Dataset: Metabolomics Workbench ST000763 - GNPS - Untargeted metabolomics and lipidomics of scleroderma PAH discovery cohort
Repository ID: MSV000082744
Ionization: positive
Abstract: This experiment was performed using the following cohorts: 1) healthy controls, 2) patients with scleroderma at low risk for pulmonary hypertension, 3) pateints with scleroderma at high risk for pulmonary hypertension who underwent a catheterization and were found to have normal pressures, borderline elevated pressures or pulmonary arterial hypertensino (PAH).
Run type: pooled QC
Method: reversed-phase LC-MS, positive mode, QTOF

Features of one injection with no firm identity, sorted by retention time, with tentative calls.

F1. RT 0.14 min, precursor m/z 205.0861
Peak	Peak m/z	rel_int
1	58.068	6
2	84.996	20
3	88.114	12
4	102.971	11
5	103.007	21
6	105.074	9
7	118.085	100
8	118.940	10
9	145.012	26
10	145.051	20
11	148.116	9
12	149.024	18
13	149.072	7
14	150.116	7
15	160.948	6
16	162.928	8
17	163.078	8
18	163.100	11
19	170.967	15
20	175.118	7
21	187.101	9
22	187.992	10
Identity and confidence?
Ion formula probably C12H13O3+. The call may need more than this one scan.

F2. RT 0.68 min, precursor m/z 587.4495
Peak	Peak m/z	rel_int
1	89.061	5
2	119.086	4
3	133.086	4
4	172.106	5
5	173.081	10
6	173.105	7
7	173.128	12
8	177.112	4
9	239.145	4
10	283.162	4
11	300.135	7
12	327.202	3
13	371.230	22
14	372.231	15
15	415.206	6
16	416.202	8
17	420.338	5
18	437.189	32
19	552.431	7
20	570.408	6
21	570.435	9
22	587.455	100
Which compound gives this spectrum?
Fragments with one fitting formula: 133.086 C6H13O3+, 119.086 C9H11+. No confident formula. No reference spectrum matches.

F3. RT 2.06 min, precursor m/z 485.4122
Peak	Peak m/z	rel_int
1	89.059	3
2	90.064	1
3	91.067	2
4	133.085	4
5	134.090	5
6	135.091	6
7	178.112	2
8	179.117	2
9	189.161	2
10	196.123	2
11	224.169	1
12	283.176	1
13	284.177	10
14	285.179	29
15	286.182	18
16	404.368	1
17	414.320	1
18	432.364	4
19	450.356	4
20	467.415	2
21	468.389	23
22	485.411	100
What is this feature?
Mass differences fit NH3 to 468.389. Fragments with one fitting formula: 135.091 C8H11N2+, 89.059 C4H9O2+. No confident formula. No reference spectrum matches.

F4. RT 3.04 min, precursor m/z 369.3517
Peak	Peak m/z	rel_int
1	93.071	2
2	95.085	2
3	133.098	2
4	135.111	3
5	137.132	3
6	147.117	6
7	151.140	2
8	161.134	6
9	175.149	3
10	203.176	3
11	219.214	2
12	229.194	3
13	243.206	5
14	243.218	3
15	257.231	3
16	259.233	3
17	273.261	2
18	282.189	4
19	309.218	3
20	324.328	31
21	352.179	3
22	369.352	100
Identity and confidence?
Ion formula probably C27H45+.

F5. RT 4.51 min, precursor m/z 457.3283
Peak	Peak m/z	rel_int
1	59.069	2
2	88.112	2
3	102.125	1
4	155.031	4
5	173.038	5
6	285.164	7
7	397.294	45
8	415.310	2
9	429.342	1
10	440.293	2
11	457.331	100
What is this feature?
Ion formula probably C27H46NaO4+. Another ion of the same compound would help confirm this.

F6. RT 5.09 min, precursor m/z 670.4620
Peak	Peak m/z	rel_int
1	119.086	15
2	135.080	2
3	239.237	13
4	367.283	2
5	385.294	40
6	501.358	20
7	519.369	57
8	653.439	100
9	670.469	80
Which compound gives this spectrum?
Ion formula probably C40H64NO7+. Confidence 0.62.
Annotated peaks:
- 119.086 C9H11+
- 239.237 C16H31O+
- 385.294 C22H41O5+
- 501.358 C31H49O5+ (C9H15NO2 lost)
- 519.369 C31H51O6+ (C9H13NO lost)
- 653.439 C40H61O7+ (NH3 lost)
- 670.469 precursor

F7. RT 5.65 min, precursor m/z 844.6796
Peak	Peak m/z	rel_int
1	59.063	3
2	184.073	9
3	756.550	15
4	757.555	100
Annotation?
Ion formula probably C48H95NO8P+.

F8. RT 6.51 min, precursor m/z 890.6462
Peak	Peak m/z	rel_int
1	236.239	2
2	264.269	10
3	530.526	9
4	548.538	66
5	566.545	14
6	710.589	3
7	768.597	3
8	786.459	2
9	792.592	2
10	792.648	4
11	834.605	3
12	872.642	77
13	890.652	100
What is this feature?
Mass differences fit H2O to 872.642, C12H20O10 to 566.545. No confident formula. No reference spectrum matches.

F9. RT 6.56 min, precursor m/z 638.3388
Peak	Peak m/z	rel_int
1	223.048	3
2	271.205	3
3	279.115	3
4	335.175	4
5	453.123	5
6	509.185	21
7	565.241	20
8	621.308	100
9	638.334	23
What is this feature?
Ion formula probably C33H54NO7P2+. Confidence 0.59.
Structure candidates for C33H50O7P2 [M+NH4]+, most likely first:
- CC(C)(C)c1ccc(OP2OCC3(CO2)COP(=O)(Oc2ccc(C(C)(C)C)cc2C(C)(C)C)OC3)c(C(C)(C)C)c1, p=0.39
- not listed, p=0.61
Annotated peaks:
- 335.175 C12H33O6P2+
- 453.123 C21H27O7P2+ (C12H27N lost)
- 509.185 C25H35O7P2+ (C8H19N lost)
- 621.308 C33H51O7P2+ (NH3 lost)
- 638.334 precursor

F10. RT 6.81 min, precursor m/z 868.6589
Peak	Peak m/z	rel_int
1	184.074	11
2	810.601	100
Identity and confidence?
Ion formula probably C49H92N2O8P+.

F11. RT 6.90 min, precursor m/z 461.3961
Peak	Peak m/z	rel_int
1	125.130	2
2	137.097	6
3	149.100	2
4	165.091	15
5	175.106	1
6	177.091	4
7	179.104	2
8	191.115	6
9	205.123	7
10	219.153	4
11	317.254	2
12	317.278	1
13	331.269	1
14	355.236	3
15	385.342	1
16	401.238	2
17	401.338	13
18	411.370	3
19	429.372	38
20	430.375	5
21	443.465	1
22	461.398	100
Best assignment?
Mass differences fit CH4O to 429.372. Fragments with one fitting formula: 137.097 C9H13O+. No confident formula. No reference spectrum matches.

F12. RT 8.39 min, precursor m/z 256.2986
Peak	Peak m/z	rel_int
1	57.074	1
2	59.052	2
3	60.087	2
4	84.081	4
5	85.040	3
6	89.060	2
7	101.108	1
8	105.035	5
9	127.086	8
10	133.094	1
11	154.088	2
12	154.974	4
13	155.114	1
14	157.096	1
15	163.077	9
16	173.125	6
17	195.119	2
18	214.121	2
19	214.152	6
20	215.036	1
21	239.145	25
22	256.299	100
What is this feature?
No confident formula. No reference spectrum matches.

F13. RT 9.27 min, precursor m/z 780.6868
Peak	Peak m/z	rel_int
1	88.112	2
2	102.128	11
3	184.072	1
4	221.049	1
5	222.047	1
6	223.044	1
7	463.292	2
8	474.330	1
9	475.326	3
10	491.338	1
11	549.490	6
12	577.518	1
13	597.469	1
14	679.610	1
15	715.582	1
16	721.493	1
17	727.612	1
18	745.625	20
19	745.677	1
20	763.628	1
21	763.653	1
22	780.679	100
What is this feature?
Fragments with one fitting formula: 102.128 C6H16N+, 88.112 C5H14N+. No confident formula. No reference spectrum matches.

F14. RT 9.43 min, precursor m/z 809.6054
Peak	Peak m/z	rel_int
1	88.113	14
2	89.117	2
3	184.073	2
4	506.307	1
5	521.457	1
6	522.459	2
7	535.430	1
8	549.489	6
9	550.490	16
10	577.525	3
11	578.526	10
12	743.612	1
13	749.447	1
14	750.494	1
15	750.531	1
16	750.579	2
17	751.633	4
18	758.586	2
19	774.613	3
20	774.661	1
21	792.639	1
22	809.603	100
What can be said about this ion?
Ion formula probably C49H86KO6+.
Annotated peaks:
- 184.073 C9H12O4+•
- 521.457 C33H61O4+
- 522.459 C35H63K+•
- 549.489 C35H65O4+
- 550.490 C37H67K+•
- 758.586 C45H83KO6+•
- 809.603 precursor

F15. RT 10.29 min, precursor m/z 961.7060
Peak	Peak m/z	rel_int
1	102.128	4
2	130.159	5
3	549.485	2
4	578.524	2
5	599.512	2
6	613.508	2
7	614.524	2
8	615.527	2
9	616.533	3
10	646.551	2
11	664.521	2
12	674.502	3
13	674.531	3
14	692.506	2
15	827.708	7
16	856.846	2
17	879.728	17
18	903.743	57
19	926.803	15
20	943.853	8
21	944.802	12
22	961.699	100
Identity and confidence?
Fragments with one fitting formula: 130.159 C8H20N+, 102.128 C6H16N+. No confident formula. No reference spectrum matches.
